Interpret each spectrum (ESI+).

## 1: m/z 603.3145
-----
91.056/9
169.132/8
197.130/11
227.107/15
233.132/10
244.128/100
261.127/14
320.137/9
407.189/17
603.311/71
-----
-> Ion formula probably C29H43N6O8+. Eluted at 133 s.
Structure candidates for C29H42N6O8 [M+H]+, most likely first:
  CC(C)C(N)C(=O)N1CCCC1C(=O)NC(Cc1ccc(O)cc1)C(=O)N1CCCC1C(=O)NC(CCC(N)=O)C(=O)O: 31%
  none of these: 69%
Peaks:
  197.130 C15H17+
  233.132 C18H17+
  244.128 C10H18N3O4+
  603.311 C29H43N6O8+ (precursor)

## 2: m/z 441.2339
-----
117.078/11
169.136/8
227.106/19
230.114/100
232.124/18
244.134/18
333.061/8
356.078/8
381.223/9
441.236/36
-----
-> Likely formula C20H32N4O7 ([M+H]+, ion C20H33N4O7+). This scan alone may not settle the call. Eluted at 106 s.
Structure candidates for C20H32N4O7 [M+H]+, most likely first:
  CC(C)C(NC(=O)C1CCCN1)C(=O)NC(CCC(=O)O)C(=O)N1CCCC1C(=O)O (in silico): 14%
  none of these: 86%
Peaks:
  227.106 C15H15O2+
  230.114 C9H16N3O4+
  244.134 C15H18NO2+
  441.236 C20H33N4O7+ (precursor)

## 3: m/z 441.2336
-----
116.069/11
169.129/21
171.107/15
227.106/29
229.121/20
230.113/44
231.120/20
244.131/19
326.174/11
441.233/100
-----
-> Likely formula C20H32N4O7 ([M+H]+, ion C20H33N4O7+). This scan alone may not settle the call. Eluted at 107 s.
Structure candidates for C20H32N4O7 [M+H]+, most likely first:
  CC(C)C(NC(=O)C1CCCN1)C(=O)NC(CCC(=O)O)C(=O)N1CCCC1C(=O)O (in silico): 14%
  none of these: 86%
Peaks:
  227.106 C15H15O2+
  229.121 C15H17O2+
  230.113 C9H16N3O4+
  244.131 C15H18NO2+
  441.233 C20H33N4O7+ (precursor)

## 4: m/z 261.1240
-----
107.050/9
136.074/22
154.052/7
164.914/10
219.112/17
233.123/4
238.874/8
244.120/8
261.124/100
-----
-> [M+H]+ of C14H16N2O3; a weak lead is cyclo(tyrosyl-prolyl), O=C1NC(Cc2ccc(O)cc2)C(=O)N2CCCC12 or something close to it. Eluted at 124 s.
Structure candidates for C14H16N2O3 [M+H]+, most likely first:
  cyclo(tyrosyl-prolyl), O=C1NC(Cc2ccc(O)cc2)C(=O)N2CCCC12: 59%
  none of these: 41%
Peaks:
  107.050 C7H7O+
  136.074 C8H10NO+
  219.112 C12H15N2O2+ (loss of C2H2O)
  261.124 C14H17N2O3+ (precursor)

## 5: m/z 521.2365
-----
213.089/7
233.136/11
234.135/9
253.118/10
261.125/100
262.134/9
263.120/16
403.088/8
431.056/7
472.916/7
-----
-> Composition C28H33N4O6+; not identified further. This scan alone may not settle the call. Eluted at 121 s.
Peaks:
  213.089 C14H13O2+
  253.118 C12H17N2O4+
  262.134 C17H16N3+
  263.120 C17H15N2O+

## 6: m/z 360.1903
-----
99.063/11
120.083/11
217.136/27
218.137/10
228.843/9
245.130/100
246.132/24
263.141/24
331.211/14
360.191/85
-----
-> Likely formula C19H25N3O4 ([M+H]+, ion C19H26N3O4+). This scan alone may not settle the call. Eluted at 140 s.
Structure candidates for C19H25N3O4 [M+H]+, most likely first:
  Pro-Phe-Pro, O=C(NC(Cc1ccccc1)C(=O)N1CCCC1C(=O)O)C1CCCN1: 32%
  Phe-Pro-Pro, NC(Cc1ccccc1)C(=O)N1CCCC1C(=O)N1CCCC1C(=O)O: 4%
  Pro-Pro-Phe, O=C(O)C(Cc1ccccc1)NC(=O)C1CCCN1C(=O)C1CCCN1: 3%
  none of these: 61%
Peaks:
  245.130 C14H17N2O2+
  360.191 C19H26N3O4+ (precursor)

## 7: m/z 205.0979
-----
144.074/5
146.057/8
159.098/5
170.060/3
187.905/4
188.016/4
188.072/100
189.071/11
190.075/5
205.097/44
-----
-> Likely formula C11H12N2O2 ([M+H]+, ion C11H13N2O2+). This scan alone may not settle the call. Eluted at 74 s.
Structure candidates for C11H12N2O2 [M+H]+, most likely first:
  2-(1H-indol-3-ylmethylamino)acetic acid, O=C(O)CNCc1c[nH]c2ccccc12: 12%
  Tryptophan, NC(Cc1c[nH]c2ccccc12)C(=O)O: 12%
  Isotryptophan, NC(Cc1cc2ccccc2[nH]1)C(=O)O: 7%
  none of these: 69%
Peaks:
  188.072 C11H10NO2+ (loss of NH3)
  205.097 C11H13N2O2+ (precursor)

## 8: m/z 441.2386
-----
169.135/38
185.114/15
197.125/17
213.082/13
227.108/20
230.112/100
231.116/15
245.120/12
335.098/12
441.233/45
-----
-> Likely formula C20H32N4O7 ([M+H]+, ion C20H33N4O7+). This scan alone may not settle the call. Eluted at 105 s.
Structure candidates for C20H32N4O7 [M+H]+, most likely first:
  CC(C)C(NC(=O)C1CCCN1)C(=O)NC(CCC(=O)O)C(=O)N1CCCC1C(=O)O (in silico): 14%
  none of these: 86%
Peaks:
  169.135 C9H17N2O+
  197.125 C5H17N4O4+
  213.082 C4H13N4O6+
  227.108 C15H15O2+
  230.112 C9H16N3O4+
  441.233 C20H33N4O7+ (precursor)

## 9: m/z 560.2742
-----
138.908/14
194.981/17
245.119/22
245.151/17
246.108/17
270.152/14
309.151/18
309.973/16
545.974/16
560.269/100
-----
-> [M+H]+ of C27H37N5O8; a weak lead is CC(N)C(=O)N1CCCC1C(=O)NC(Cc1ccccc1)C(=O)N1CCCC1C(=O)NC(CCC(=O)O)C(=O)O or something close to it. This scan alone may not settle the call. Eluted at 148 s.
Structure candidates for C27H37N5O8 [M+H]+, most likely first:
  CC(N)C(=O)N1CCCC1C(=O)NC(Cc1ccccc1)C(=O)N1CCCC1C(=O)NC(CCC(=O)O)C(=O)O: 67%
  none of these: 33%
Peaks:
  246.108 C9H16N3O5+
  560.269 C27H38N5O8+ (precursor)

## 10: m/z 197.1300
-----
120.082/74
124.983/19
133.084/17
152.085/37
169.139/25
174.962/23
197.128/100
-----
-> Ion formula probably C10H17N2O2+. This scan alone may not settle the call. Eluted at 104 s.

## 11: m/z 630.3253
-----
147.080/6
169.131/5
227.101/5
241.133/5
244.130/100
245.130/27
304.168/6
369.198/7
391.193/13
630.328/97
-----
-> Likely formula C30H43N7O8 ([M+H]+, ion C30H44N7O8+). Likely class: Polypeptides. Eluted at 142 s.
Structure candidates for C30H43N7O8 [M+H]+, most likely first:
  NCCCCC(NC(=O)C1CCC(=O)N1)C(=O)NC(Cc1ccccc1)C(=O)N1CCCC1C(=O)NC(CCC(N)=O)C(=O)O (in silico): 23%
  none of these: 77%
Peaks:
  147.080 C10H11O+
  241.133 C15H17N2O+
  630.328 C30H44N7O8+ (precursor)

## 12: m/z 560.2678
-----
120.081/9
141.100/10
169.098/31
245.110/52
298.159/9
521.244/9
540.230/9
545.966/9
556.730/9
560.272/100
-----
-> [M+H]+ of C27H37N5O8; probably CC(N)C(=O)N1CCCC1C(=O)NC(Cc1ccccc1)C(=O)N1CCCC1C(=O)NC(CCC(=O)O)C(=O)O or a near isomer. This scan alone may not settle the call. Eluted at 150 s.
Structure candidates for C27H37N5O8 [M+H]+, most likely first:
  CC(N)C(=O)N1CCCC1C(=O)NC(Cc1ccccc1)C(=O)N1CCCC1C(=O)NC(CCC(=O)O)C(=O)O: 73%
  none of these: 27%
Peaks:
  120.081 C8H10N+
  169.098 C8H13N2O2+
  560.272 C27H38N5O8+ (precursor)

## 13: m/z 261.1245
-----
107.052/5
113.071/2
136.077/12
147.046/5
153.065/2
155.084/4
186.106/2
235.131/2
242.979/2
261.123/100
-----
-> [M+H]+ of C14H16N2O3; a weak lead is cyclo(tyrosyl-prolyl), O=C1NC(Cc2ccc(O)cc2)C(=O)N2CCCC12 or something close to it. Likely class: Carboxylic acids and derivatives. Eluted at 117 s.
Structure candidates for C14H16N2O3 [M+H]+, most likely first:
  cyclo(tyrosyl-prolyl), O=C1NC(Cc2ccc(O)cc2)C(=O)N2CCCC12: 39%
  none of these: 61%
Peaks:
  113.071 C5H9N2O+
  136.077 C8H10NO+
  153.065 C7H9N2O2+
  155.084 C12H11+
  261.123 C14H17N2O3+ (precursor)

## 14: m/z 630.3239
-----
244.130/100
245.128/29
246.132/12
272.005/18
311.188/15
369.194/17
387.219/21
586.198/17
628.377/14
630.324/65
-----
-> Likely formula C30H43N7O8 ([M+H]+, ion C30H44N7O8+). This scan alone may not settle the call. Eluted at 139 s.
Structure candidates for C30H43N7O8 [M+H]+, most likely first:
  NCCCCC(NC(=O)C1CCC(=O)N1)C(=O)NC(Cc1ccccc1)C(=O)N1CCCC1C(=O)NC(CCC(N)=O)C(=O)O (in silico): 21%
  none of these: 79%
Peaks:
  245.128 C14H17N2O2+
  630.324 C30H44N7O8+ (precursor)

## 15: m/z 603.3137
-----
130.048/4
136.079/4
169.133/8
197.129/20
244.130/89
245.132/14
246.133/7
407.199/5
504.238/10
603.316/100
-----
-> [M+H]+ of C29H42N6O8; probably CC(C)C(N)C(=O)N1CCCC1C(=O)NC(Cc1ccc(O)cc1)C(=O)N1CCCC1C(=O)NC(CCC(N)=O)C(=O)O or a near isomer. Eluted at 136 s.
Structure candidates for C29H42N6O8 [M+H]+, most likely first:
  CC(C)C(N)C(=O)N1CCCC1C(=O)NC(Cc1ccc(O)cc1)C(=O)N1CCCC1C(=O)NC(CCC(N)=O)C(=O)O: 74%
  none of these: 26%
Peaks:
  169.133 C9H17N2O+
  197.129 C10H17N2O2+
  603.316 C29H43N6O8+ (precursor)

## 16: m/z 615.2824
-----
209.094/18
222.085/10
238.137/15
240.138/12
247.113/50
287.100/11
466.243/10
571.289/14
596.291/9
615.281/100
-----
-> Likely formula C26H42N6O9S ([M+H]+, ion C26H43N6O9S+). Likely class: Polypeptides. This scan alone may not settle the call. Eluted at 123 s.
Structure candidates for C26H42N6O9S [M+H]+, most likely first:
  CSCCC(NC(=O)C1CCCN1C(=O)C(CCC(=O)O)NC(=O)C(CCCCN)NC(=O)C1CCC(=O)N1)C(=O)O (in silico): 16%
  none of these: 84%
Peaks:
  571.289 C25H43N6O7S+ (loss of CO2)
  615.281 C26H43N6O9S+ (precursor)

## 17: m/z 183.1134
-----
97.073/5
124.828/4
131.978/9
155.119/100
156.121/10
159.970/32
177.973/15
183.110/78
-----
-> Likely formula C9H14N2O2 ([M+H]+, ion C9H15N2O2+). This scan alone may not settle the call. Eluted at 144 s.
Peaks:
  155.119 C8H15N2O+ (loss of CO)
  183.110 C9H15N2O2+ (precursor)

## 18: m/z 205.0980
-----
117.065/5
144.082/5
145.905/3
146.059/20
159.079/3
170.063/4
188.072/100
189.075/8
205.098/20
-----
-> Composition C11H13N2O2+; not identified further. This scan alone may not settle the call. Eluted at 75 s.

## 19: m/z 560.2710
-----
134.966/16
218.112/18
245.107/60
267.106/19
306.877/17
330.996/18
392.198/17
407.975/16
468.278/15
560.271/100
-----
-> [M+H]+ of C27H37N5O8; probably CC(N)C(=O)N1CCCC1C(=O)NC(Cc1ccccc1)C(=O)N1CCCC1C(=O)NC(CCC(=O)O)C(=O)O or a near isomer. This scan alone may not settle the call. Eluted at 149 s.
Structure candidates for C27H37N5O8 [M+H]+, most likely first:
  CC(N)C(=O)N1CCCC1C(=O)NC(Cc1ccccc1)C(=O)N1CCCC1C(=O)NC(CCC(=O)O)C(=O)O: 73%
  none of these: 27%
Peaks:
  218.112 C8H16N3O4+
  560.271 C27H38N5O8+ (precursor)

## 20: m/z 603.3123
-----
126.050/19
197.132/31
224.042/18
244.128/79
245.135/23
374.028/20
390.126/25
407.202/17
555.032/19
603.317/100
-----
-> [M+H]+ of C29H42N6O8; a weak lead is CC(C)C(N)C(=O)N1CCCC1C(=O)NC(Cc1ccc(O)cc1)C(=O)N1CCCC1C(=O)NC(CCC(N)=O)C(=O)O or something close to it. Likely class: Polypeptides. This scan alone may not settle the call. Eluted at 132 s.
Structure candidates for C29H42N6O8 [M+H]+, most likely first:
  CC(C)C(N)C(=O)N1CCCC1C(=O)NC(Cc1ccc(O)cc1)C(=O)N1CCCC1C(=O)NC(CCC(N)=O)C(=O)O: 61%
  none of these: 39%
Peaks:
  197.132 C15H17+
  244.128 C10H18N3O4+
  390.126 C18H20N3O7+
  603.317 C29H43N6O8+ (precursor)

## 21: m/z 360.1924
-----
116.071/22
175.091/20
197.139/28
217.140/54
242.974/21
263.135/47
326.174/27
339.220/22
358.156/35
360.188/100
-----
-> Composition C19H26N3O4+; not identified further. This scan alone may not settle the call. Eluted at 130 s.

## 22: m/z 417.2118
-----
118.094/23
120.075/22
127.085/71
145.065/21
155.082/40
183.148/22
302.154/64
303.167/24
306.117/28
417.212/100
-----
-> Ion formula probably C21H29N4O5+. Eluted at 151 s.
Peaks:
  120.075 C3H10N3O2+
  127.085 C6H11N2O+
  145.065 C10H9O+
  155.082 C7H11N2O2+
  183.148 C10H19N2O+
  417.212 C21H29N4O5+ (precursor)

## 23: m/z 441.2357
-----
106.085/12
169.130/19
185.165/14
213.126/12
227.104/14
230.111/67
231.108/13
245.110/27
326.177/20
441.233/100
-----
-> Likely formula C20H32N4O7 ([M+H]+, ion C20H33N4O7+). This scan alone may not settle the call. Eluted at 108 s.
Structure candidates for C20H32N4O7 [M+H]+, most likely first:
  CC(C)C(NC(=O)C1CCCN1)C(=O)NC(CCC(=O)O)C(=O)N1CCCC1C(=O)O (in silico): 14%
  none of these: 86%
Peaks:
  106.085 C4H12NO2+
  185.165 C10H21N2O+
  213.126 C15H17O+
  230.111 C9H16N3O4+
  231.108 C8H15N4O4+
  441.233 C20H33N4O7+ (precursor)

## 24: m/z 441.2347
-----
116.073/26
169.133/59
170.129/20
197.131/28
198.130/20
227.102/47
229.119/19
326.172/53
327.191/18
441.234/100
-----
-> Likely formula C20H32N4O7 ([M+H]+, ion C20H33N4O7+). This scan alone may not settle the call. Eluted at 112 s.
Peaks:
  169.133 C9H17N2O+
  170.129 C8H16N3O+
  197.131 C15H17+
  227.102 C10H15N2O4+
  327.191 C16H27N2O5+
  441.234 C20H33N4O7+ (precursor)

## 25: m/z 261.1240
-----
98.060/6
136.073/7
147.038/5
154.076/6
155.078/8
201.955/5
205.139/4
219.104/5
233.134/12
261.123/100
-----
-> Ion formula probably C14H17N2O3+. Eluted at 113 s.

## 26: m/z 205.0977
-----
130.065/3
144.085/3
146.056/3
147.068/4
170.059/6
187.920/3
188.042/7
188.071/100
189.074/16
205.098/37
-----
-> [M+H]+ of C11H12N2O2, probably Tryptophan, NC(Cc1c[nH]c2ccccc12)C(=O)O. Likely class: Indoles and derivatives. Eluted at 87 s.
Structure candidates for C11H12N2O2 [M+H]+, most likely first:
  Tryptophan, NC(Cc1c[nH]c2ccccc12)C(=O)O: 77%
  none of these: 23%
Peaks:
  170.059 C11H8NO+ (loss of H2O + NH3)
  188.071 C11H10NO2+ (loss of NH3)
  205.098 C11H13N2O2+ (precursor)

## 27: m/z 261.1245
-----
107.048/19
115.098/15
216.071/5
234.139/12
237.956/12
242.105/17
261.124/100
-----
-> [M+H]+ of C14H16N2O3; a weak lead is cyclo(tyrosyl-prolyl), O=C1NC(Cc2ccc(O)cc2)C(=O)N2CCCC12 or something close to it. This scan alone may not settle the call. Eluted at 96 s.
Structure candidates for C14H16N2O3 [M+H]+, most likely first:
  cyclo(tyrosyl-prolyl), O=C1NC(Cc2ccc(O)cc2)C(=O)N2CCCC12: 53%
  none of these: 47%
Peaks:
  107.048 C7H7O+
  261.124 C14H17N2O3+ (precursor)

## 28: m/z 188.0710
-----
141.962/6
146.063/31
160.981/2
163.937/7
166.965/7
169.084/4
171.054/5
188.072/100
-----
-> Composition C11H10NO2+; not identified further. This scan alone may not settle the call. Eluted at 79 s.

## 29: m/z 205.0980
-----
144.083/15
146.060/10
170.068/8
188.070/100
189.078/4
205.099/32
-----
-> [M+H]+ of C11H12N2O2, probably Tryptophan, NC(Cc1c[nH]c2ccccc12)C(=O)O. Likely class: Indoles and derivatives. Eluted at 72 s.
Structure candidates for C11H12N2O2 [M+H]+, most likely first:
  Tryptophan, NC(Cc1c[nH]c2ccccc12)C(=O)O: 81%
  none of these: 19%
Peaks:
  146.060 C9H8NO+ (loss of C2H5NO)
  188.070 C11H10NO2+ (loss of NH3)
  205.099 C11H13N2O2+ (precursor)

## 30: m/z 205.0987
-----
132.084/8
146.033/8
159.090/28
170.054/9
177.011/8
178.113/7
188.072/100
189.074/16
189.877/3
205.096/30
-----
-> Ion formula probably C11H13N2O2+. This scan alone may not settle the call. Eluted at 88 s.

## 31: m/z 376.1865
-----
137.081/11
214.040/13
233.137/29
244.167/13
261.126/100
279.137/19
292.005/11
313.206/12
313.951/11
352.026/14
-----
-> [M+H]+ of C19H25N3O5; a weak lead is Pro-Tyr-Pro, O=C(NC(Cc1ccc(O)cc1)C(=O)N1CCCC1C(=O)O)C1CCCN1 or something close to it. This scan alone may not settle the call. Eluted at 113 s.
Structure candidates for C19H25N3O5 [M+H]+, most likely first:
  Pro-Tyr-Pro, O=C(NC(Cc1ccc(O)cc1)C(=O)N1CCCC1C(=O)O)C1CCCN1: 69%
  none of these: 31%
Peaks:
  137.081 C5H13O4+
  233.137 C11H21O5+

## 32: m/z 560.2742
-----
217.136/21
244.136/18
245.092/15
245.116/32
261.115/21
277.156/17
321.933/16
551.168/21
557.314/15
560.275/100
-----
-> Composition C27H38N5O8+; not identified further. This scan alone may not settle the call. Eluted at 146 s.

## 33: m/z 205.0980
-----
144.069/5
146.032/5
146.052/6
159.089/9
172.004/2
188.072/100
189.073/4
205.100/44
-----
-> Composition C11H13N2O2+; not identified further. This scan alone may not settle the call. Eluted at 72 s.

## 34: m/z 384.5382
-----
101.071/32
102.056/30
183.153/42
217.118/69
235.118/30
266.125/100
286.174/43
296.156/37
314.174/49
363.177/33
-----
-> Small ions: 102.056 C4H8NO2+, 101.071 C4H9N2O+. Eluted at 133 s.

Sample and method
Organism or sample type: Staphylococcus aureus
MS platform: maXis
Preparation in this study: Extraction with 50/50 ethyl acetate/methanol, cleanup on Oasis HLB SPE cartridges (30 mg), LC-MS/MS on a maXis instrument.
Clinical group: atopic dermatitis
Extract: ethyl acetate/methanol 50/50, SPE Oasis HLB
Material: bacterial isolate extract
Project: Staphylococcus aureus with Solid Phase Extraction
Keywords: metabolomics, LC-MS
